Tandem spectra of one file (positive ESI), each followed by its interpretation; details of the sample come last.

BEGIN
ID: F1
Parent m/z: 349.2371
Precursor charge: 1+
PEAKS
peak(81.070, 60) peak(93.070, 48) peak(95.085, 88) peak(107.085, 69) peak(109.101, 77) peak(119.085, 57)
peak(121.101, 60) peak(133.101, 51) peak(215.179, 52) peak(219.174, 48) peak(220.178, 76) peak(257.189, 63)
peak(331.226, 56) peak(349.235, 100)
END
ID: Likely formula C21H32O4 ([M+H]+, ion C21H33O4+). tR 584 s.
Peaks: 81.070: C6H9+ | 93.070: C7H9+ | 95.085: C7H11+ | 107.085: C8H11+ | 109.101: C8H13+ | 119.085: C9H11+ | 215.179: C16H23+ | 219.174: C15H23O+ | 257.189: C18H25O+ loss of C3H8O3 | 331.226: C21H31O3+ loss of H2O | 349.235: C21H33O4+ (precursor)

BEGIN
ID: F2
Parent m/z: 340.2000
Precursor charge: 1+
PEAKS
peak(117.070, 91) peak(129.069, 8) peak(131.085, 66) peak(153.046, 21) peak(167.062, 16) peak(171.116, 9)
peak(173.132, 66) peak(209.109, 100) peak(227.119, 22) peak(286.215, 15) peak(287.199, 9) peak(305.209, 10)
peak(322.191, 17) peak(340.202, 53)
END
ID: By mass alone: 173.132 C13H17+, 171.116 C13H15+, 131.085 C10H11+, 129.069 C10H9+, 117.070 C9H9+. tR 587 s.

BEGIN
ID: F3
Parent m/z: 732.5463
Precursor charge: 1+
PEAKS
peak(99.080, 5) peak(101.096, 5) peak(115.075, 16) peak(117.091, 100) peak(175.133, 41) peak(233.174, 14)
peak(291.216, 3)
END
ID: Likely PPG (12), CC(O)COC(C)COC(C)COC(C)COC(C)COC(C)COC(C)COC(C)COC(C)COC(C)COC(C)COC(C)CO (C36H74O13, [M+NH4]+). tR 590 s.
Peaks: 99.080: C6H11O+ | 101.096: C6H13O+ | 115.075: C6H11O2+ | 117.091: C6H13O2+ | 175.133: C9H19O3+ | 233.174: C12H25O4+
Ranked candidates for C36H74O13 [M+NH4]+: PPG (12), CC(O)COC(C)COC(C)COC(C)COC(C)COC(C)COC(C)COC(C)COC(C)COC(C)COC(C)COC(C)CO (89%) | none of these (11%)
